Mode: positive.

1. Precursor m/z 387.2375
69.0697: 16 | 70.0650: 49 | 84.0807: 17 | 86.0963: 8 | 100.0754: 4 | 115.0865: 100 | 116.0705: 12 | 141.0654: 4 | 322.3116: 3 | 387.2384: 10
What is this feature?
Low-mass fragments fit 116.0705 C5H10NO2+, 115.0865 C5H11N2O+, 86.0963 C5H12N+, 84.0807 C5H10N+, 70.0650 C4H8N+, 69.0697 C5H9+. Commonly read as 84.0807 (lysine or pipecolate immonium), 70.0650 (proline immonium), though other structures fit. Formula: undetermined. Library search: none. Eluted at 9.5 min.

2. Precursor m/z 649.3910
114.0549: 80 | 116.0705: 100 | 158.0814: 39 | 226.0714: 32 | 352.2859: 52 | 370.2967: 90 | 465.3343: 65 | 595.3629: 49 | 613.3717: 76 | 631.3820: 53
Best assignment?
Low-mass fragments fit 158.0814 C7H12NO3+, 116.0705 C5H10NO2+, 114.0549 C5H8NO2+. Tentative formulas, best first: C31H57N2O12+, score 0.45. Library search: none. Eluted at 9.6 min.

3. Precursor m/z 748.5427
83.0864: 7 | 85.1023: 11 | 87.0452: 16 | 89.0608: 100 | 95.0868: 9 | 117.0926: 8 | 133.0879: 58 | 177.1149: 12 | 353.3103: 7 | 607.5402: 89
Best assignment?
Ion formula probably C36H78NO14+. Eluted at 10.1 min.

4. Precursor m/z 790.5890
87.0438: 16 [C4H7O2+] | 89.0595: 100 [C4H9O2+] | 115.0750: 10 [C6H11O2+] | 117.0907: 39 [C6H13O2+] | 133.0858: 89 [C6H13O3+] | 175.1328: 21 [C9H19O3+] | 177.1125: 21 [C8H17O4+] | 221.1374: 11 [C10H21O5+] | 233.1747: 11 [C12H25O4+] | 591.3587: 28 [C26H55O14+]
Identity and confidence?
Likely formula C39H80O14 ([M+NH4]+, ion C39H84NO14+). Eluted at 9.9 min.
Ranked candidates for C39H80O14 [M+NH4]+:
- CCCCCCCCCCCCCOCCOCCOCCOCCOCCOCCOCCOCCOCCOCCOCCOCCOCCO (0.30)
- CCCCCCCCCCCC(C)OCCOCCOCCOCCOCCOCCOCCOCCOCCOCCOCCOCCOCCO (in silico) (0.04)
- CC(C)CCCCCCCCCCOCCOCCOCCOCCOCCOCCOCCOCCOCCOCCOCCOCCOCCO (0.04)
- other (0.62)

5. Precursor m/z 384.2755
69.0702: 9 [C5H9+] | 81.0703: 8 [C6H9+] | 83.0859: 6 [C6H11+] | 84.0448: 75 [C4H6NO+] | 97.1017: 5 [C7H13+] | 102.0555: 42 [C4H8NO2+] | 121.1019: 9 [C9H13+] | 130.0507: 100 [C5H8NO3+] | 135.1177: 8 [C10H15+] | 148.0615: 83
What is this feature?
A weak lead: FA 16:1 amide of glutamic acid, C21H37NO5, [M+H]+. Eluted at 10.2 min.

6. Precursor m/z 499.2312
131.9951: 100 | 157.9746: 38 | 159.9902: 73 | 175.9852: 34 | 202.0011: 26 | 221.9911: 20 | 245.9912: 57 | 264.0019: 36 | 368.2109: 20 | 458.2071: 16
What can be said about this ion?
Formula: undetermined. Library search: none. Eluted at 10.1 min.

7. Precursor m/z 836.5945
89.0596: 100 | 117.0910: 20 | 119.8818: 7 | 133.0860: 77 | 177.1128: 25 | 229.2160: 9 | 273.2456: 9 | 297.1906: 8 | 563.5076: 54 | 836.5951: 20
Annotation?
Low-mass fragments fit 133.0860 C6H13O3+, 117.0910 C6H13O2+, 89.0596 C4H9O2+. Commonly read as 133.0860 (polyethylene glycol unit), 89.0596 (polyethylene glycol unit), though other structures fit. Formula: undetermined. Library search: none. Eluted at 10.1 min.

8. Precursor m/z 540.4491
89.0596: 100 | 95.0858: 3 | 109.1008: 4 | 133.0860: 69 | 177.1128: 16 | 197.1903: 19 [C13H25O+] | 239.1494: 5 [C10H23O6+] | 327.2027: 54 [C14H31O8+] | 327.2413: 4
Annotation?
Tentatively CCCCCCCCCCCCCCOCCOCCOCCOCCOCCOCCOCCO or a related isomer (C28H58O8, [M+NH4]+). Likely class: Organooxygen compounds. Eluted at 9.6 min.
Ranked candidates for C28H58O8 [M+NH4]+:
- CCCCCCCCCCCCCCOCCOCCOCCOCCOCCOCCOCCO (0.60)
- other (0.40)

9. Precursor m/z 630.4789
89.0596: 100 [C4H9O2+] | 97.1011: 6 [C7H13+] | 133.0860: 57 [C6H13O3+] | 177.1125: 18 [C8H17O4+] | 195.1229: 9 [C8H19O5+] | 239.1497: 12 [C10H23O6+] | 283.1769: 12 [C15H25NO4+•] | 327.2034: 9 | 371.2296: 6 | 415.2566: 35
Which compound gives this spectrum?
Likely formula C31H64O11 ([M+NH4]+, ion C31H68NO11+). Eluted at 9.5 min.
Ranked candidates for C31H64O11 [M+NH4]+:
- CCCCCCCCCCCOCCOCCOCCOCCOCCOCCOCCOCCOCCOCCO (0.35)
- CCCCCC(CCCCC)OCCOCCOCCOCCOCCOCCOCCOCCOCCOCCO (0.07)
- other (0.58)

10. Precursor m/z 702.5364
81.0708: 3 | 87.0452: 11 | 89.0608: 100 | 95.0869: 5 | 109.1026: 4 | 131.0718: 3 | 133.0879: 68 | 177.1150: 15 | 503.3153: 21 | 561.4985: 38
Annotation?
Ion formula probably C35H76NO12+. Eluted at 9.9 min.

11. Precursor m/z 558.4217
73.0647: 5 [C4H9O+] | 85.1010: 9 [C6H13+] | 87.0441: 6 [C4H7O2+] | 89.0596: 100 [C4H9O2+] | 117.0911: 5 [C6H13O2+] | 133.0859: 45 [C6H13O3+] | 142.9482: 9 | 177.1125: 13 [C8H17O4+] | 415.2553: 5 [C18H39O10+]
Best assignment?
[M+NH4]+ of C27H56O10; best candidate, uncertain: CCCCCCCCCOCCOCCOCCOCCOCCOCCOCCOCCOCCO. Eluted at 9.8 min.
Ranked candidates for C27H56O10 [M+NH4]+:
- CCCCCCCCCOCCOCCOCCOCCOCCOCCOCCOCCOCCO (0.69)
- other (0.31)

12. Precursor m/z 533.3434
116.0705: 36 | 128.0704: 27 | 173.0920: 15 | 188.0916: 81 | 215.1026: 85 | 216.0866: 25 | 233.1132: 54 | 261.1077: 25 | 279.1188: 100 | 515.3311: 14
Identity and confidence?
Losses from the precursor: H2O to 515.3311. Tentative formulas, best first: C26H49N2O9+, score 0.84. If right, neutral C26H48N2O9, [M+H]+. Under C26H49N2O9+: main product ions: 515.3311 C26H47N2O8+, 279.1188 C10H19N2O7+, 261.1077 C10H17N2O6+, 233.1132 C9H17N2O5+, 216.0866 C9H14NO5+, 215.1026 C9H15N2O4+, 188.0916 C8H14NO4+, 173.0920 C7H13N2O3+, 128.0704 C6H10NO2+, 116.0705 C5H10NO2+. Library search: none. Eluted at 9.7 min.

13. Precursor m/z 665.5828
95.0852: 4 | 115.0862: 100 [C5H11N2O+] | 116.0702: 10 [C5H10NO2+] | 237.2214: 3 | 333.2896: 8 [C21H37N2O+] | 351.3004: 38 [C21H39N2O2+] | 352.2847: 11 [C21H38NO3+] | 369.3112: 23 [C21H41N2O3+] | 524.4747: 24 | 665.5823: 20 [C40H77N2O5+ precursor]
What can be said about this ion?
Tentatively CCCCCCCCCC=CCCCCCCCC(=O)OC(CCCCCCCC)CCCCCCC(=O)NC(CCCN)C(=O)O or a related isomer (C40H76N2O5, [M+H]+). Likely class: Carboxylic acids and derivatives. Eluted at 10.1 min.
Ranked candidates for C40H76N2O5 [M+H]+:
- CCCCCCCCCCCCCC(CC(=O)NC(CCCN)C(=O)O)OC(=O)CCCCCCCCCC1CC1CCCCCC (0.28)
- CCCCCCCCCC=CCCCCCCCC(=O)OC(CCCCCCCC)CCCCCCC(=O)NC(CCCN)C(=O)O (0.15)
- other (0.57)

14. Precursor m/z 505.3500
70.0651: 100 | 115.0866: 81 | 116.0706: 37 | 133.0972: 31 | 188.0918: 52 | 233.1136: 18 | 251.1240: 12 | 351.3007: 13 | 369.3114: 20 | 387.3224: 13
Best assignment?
Tentative formulas, best first: C25H49N2O8+, score 0.65. If right, neutral C25H48N2O8, [M+H]+. Under C25H49N2O8+: assigned ions: 387.3224 C21H43N2O4+, 369.3114 C21H41N2O3+, 351.3007 C21H39N2O2+, 251.1240 C9H19N2O6+, 233.1136 C9H17N2O5+, 188.0918 C8H14NO4+, 133.0972 C5H13N2O2+, 116.0706 C5H10NO2+, 115.0866 C5H11N2O+, 70.0651 C4H8N+. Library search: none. Eluted at 9.7 min.

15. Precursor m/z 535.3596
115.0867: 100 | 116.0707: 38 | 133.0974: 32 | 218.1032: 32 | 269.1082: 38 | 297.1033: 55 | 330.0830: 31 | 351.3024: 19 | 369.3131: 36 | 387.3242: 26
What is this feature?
Low-mass fragments fit 133.0974 C5H13N2O2+, 116.0707 C5H10NO2+, 115.0867 C5H11N2O+. Formula: undetermined. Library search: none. Eluted at 9.5 min.

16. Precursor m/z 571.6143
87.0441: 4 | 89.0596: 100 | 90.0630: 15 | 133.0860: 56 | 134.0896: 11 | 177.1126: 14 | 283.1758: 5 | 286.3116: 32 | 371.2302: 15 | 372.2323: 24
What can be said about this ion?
Low-mass fragments fit 133.0860 C6H13O3+, 89.0596 C4H9O2+. Commonly read as 133.0860 (polyethylene glycol unit), 89.0596 (polyethylene glycol unit), though other structures fit. Formula: undetermined. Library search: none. Eluted at 9.8 min.

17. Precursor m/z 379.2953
69.0698: 8 [C5H9+] | 70.0650: 40 [C4H8N+] | 71.0854: 4 [C5H11+] | 81.0697: 5 [C6H9+] | 84.0806: 4 | 89.0597: 7 | 98.0599: 100 [C5H8NO+] | 115.0869: 4 | 143.0816: 17 [C6H11N2O2+] | 379.2962: 12 [C22H39N2O3+ precursor]
Annotation?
Ion formula probably C22H39N2O3+. May be an in-source fragment. Eluted at 10.0 min.

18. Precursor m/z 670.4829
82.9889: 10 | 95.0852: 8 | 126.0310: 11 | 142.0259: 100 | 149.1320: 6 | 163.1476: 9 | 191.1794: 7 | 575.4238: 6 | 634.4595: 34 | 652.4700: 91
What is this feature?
Losses from the precursor: H2O to 652.4700, 2 H2O to 634.4595. Tentative formulas, best first: C37H69NO7P+, score 0.56; C44H64NO4+, score 0.42. If right, neutral C37H68NO7P, [M+H]+. Under C37H69NO7P+: assigned ions: 652.4700 C37H67NO6P+, 634.4595 C37H65NO5P+, 575.4238 C35H60O4P+, 191.1794 C14H23+, 163.1476 C12H19+, 149.1320 C11H17+, 142.0259 C2H9NO4P+, 126.0310 C2H9NO3P+, 95.0852 C7H11+, 82.9889 H4O3P+. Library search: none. Eluted at 10.1 min.

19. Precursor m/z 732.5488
83.0861: 9 [C6H11+] | 89.0602: 53 [C4H9O2+] | 95.0861: 16 [C7H11+] | 109.1019: 12 [C8H13+] | 117.0918: 26 [C6H13O2+] | 133.0867: 29 [C6H13O3+] | 135.1181: 6 | 175.1337: 6 [C9H19O3+] | 547.3353: 7 | 591.5255: 100
Best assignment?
Likely formula C36H74O13 ([M+NH4]+, ion C36H78NO13+). A better scan would help confirm this. Eluted at 9.6 min.

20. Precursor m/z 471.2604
89.0596: 4 | 123.0917: 14 [C7H11N2+] | 130.0498: 7 [C5H8NO3+] | 149.0710: 36 [C8H9N2O+] | 156.0657: 4 | 167.0816: 100 [C8H11N2O2+] | 193.0609: 6 [C9H9N2O3+] | 223.1444: 64 [C12H19N2O2+]
What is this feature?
Ion formula probably C25H35N4O5+. Likely class: Benzene and substituted derivatives. Eluted at 9.7 min.

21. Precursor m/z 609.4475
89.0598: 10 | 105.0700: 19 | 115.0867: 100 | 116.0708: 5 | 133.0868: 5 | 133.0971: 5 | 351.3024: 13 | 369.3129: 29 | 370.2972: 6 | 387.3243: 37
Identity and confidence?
Low-mass fragments fit 115.0867 C5H11N2O+, 105.0700 C8H9+, 89.0598 C4H9O2+. Formula: undetermined. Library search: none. Eluted at 10.1 min.

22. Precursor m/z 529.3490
96.0439: 28 [C5H6NO+] | 98.0595: 23 [C5H8NO+] | 114.0545: 16 [C5H8NO2+] | 116.0701: 21 [C5H10NO2+] | 148.0752: 19 [C9H10NO+] | 150.0907: 22 [C9H12NO+] | 161.0913: 18 [C6H13N2O3+] | 165.1019: 15 [C9H13N2O+] | 211.1073: 53 [C10H15N2O3+] | 465.3318: 100 [C26H45N2O5+]
Identity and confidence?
Likely formula C27H48N2O8 ([M+H]+, ion C27H49N2O8+). Eluted at 9.7 min.

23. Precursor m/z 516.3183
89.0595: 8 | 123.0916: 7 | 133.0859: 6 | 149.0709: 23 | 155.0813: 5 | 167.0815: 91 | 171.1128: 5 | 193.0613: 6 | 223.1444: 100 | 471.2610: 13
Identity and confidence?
Losses from the precursor: C2H7N to 471.2610. Low-mass fragments fit 171.1128 C8H15N2O2+, 167.0815 C8H11N2O2+, 133.0859 C6H13O3+, 123.0916 C7H11N2+, 89.0595 C4H9O2+. Formula: undetermined. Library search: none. Eluted at 9.7 min.

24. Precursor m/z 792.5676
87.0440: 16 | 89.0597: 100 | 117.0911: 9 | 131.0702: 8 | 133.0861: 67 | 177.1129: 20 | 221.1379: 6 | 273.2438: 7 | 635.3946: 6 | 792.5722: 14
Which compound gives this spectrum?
Low-mass fragments fit 133.0861 C6H13O3+, 131.0702 C6H11O3+, 117.0911 C6H13O2+, 89.0597 C4H9O2+, 87.0440 C4H7O2+. Commonly read as 133.0861 (polyethylene glycol unit), 89.0597 (polyethylene glycol unit), though other structures fit. Formula: undetermined. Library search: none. Eluted at 10.1 min.

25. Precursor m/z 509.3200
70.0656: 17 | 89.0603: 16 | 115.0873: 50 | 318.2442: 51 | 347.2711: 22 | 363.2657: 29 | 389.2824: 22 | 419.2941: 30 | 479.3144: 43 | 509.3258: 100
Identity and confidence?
Low-mass fragments fit 115.0873 C5H11N2O+, 89.0603 C4H9O2+, 70.0656 C4H8N+. Commonly read as 89.0603 (polyethylene glycol unit), 70.0656 (proline immonium), though other structures fit. Formula: undetermined. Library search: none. Eluted at 9.8 min.

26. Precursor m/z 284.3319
57.0698: 22 [C4H9+] | 60.0807: 54 [C3H10N+] | 95.0855: 8 | 98.9615: 8 | 115.9639: 9 | 123.0804: 14 | 126.0915: 7 | 128.1432: 9 [C8H18N+] | 154.0864: 17 | 284.3325: 100 [C19H42N+ precursor]
Best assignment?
Composition C19H42N+; not identified further. Likely class: Organonitrogen compounds. A better scan would help confirm this. Eluted at 9.8 min.

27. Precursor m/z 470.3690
70.0654: 4 | 71.0855: 18 [C5H11+] | 73.0651: 4 | 85.1012: 11 [C6H13+] | 86.0601: 4 | 89.0597: 100 [C4H9O2+] | 133.0862: 47 [C6H13O3+] | 177.1128: 11 [C8H17O4+] | 215.2008: 4 | 327.2033: 8
Which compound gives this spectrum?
Tentatively CCCCCCCCCOCCOCCOCCOCCOCCOCCOCCO or a related isomer (C23H48O8, [M+NH4]+). Likely class: Organooxygen compounds. Eluted at 9.8 min.
Ranked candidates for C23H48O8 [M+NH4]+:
- CCCCCCCCCOCCOCCOCCOCCOCCOCCOCCO (0.41)
- CCC(C)CCCCCOCCOCCOCCOCCOCCOCCOCCO (in silico) (0.03)
- CC(C)CCCCCCOCCOCCOCCOCCOCCOCCOCCO (in silico) (0.03)
- other (0.53)

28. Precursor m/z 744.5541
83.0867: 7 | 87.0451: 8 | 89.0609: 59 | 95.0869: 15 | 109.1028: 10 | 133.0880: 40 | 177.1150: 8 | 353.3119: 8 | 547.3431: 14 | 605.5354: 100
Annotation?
Ion formula probably C41H79NO8P+. Eluted at 9.8 min.

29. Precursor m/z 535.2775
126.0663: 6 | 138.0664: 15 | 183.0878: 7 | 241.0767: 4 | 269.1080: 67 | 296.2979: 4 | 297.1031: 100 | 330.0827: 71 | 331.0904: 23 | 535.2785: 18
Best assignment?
Low-mass fragments fit 138.0664 C6H8N3O+, 126.0663 C5H8N3O+. Formula: undetermined. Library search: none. Eluted at 9.6 min.

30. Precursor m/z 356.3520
69.0699: 9 [C5H9+] | 70.0650: 17 [C4H8N+] | 73.0284: 7 [C3H5O2+] | 88.0755: 35 [C4H10NO+] | 102.0914: 6 [C5H12NO+] | 106.0860: 24 [C4H12NO2+] | 115.9641: 39 | 194.1576: 6 | 202.9481: 6 | 356.3531: 100 [C22H46NO2+ precursor]
Identity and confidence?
Ion formula probably C22H46NO2+. Eluted at 9.7 min.
Ranked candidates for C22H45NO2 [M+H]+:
- n-oleyldiethanolamine, CCCCCCCCC=CCCCCCCCCN(CCO)CCO (0.52)
- other (0.48)

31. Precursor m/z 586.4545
89.0596: 100 [C4H9O2+] | 111.1169: 7 [C8H15+] | 133.0860: 64 [C6H13O3+] | 151.0966: 8 [C6H15O4+] | 177.1126: 11 [C8H17O4+] | 195.1231: 12 [C8H19O5+] | 239.1495: 17 [C10H23O6+] | 283.1760: 14 [C12H27O7+] | 327.2025: 7 [C14H31O8+] | 371.2290: 26 [C16H35O9+]
What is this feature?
Likely formula C29H60O10 ([M+NH4]+, ion C29H64NO10+). Eluted at 9.6 min.

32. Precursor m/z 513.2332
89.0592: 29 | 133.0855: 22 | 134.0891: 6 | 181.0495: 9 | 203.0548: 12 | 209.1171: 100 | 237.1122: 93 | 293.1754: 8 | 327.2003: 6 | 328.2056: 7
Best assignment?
Tentative formulas, best first: C25H37O11+, score 0.77. Under C25H37O11+: assigned ions: 327.2003 C14H31O8+, 293.1754 C17H25O4+, 237.1122 C13H17O4+, 209.1171 C12H17O3+, 203.0548 C8H11O6+, 181.0495 C9H9O4+, 133.0855 C6H13O3+, 89.0592 C4H9O2+. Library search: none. Eluted at 9.7 min.

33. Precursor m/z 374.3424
67.0543: 7 [C5H7+] | 81.0699: 8 [C6H9+] | 84.0808: 12 [C5H10N+] | 91.0543: 67 [C7H7+] | 95.0856: 12 [C7H11+] | 109.1013: 9 [C8H13+] | 136.1122: 6 [C9H14N+] | 239.2374: 100 [C16H31O+] | 282.2798: 8 [C18H36NO+] | 374.3424: 33 [C25H44NO+ precursor]
What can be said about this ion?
Likely formula C25H44NO ([M]+, ion C25H44NO+). Eluted at 9.5 min.
Ranked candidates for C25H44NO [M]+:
- CCCCCCCCCCCC(=O)CCCC[N+](C)(C)Cc1ccccc1 (in silico) (0.15)
- CCCCCCCCCCCCC(=O)CCC[N+](C)(C)Cc1ccccc1 (in silico) (0.06)
- other (0.79)

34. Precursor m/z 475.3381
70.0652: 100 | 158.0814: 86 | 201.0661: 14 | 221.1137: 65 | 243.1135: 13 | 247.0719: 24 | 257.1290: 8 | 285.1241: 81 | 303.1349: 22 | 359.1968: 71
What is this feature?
Low-mass fragments fit 158.0814 C7H12NO3+, 70.0652 C4H8N+. Commonly read as 70.0652 (proline immonium), though other structures fit. Formula: undetermined. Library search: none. Eluted at 9.8 min.

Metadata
Organism or sample type: Burkholderia
Mass spectrometer: Orbitrap ID-X
Medium: M20
Extract: butanol
Method: Orbitrap ID-X LC-MS/MS
Study: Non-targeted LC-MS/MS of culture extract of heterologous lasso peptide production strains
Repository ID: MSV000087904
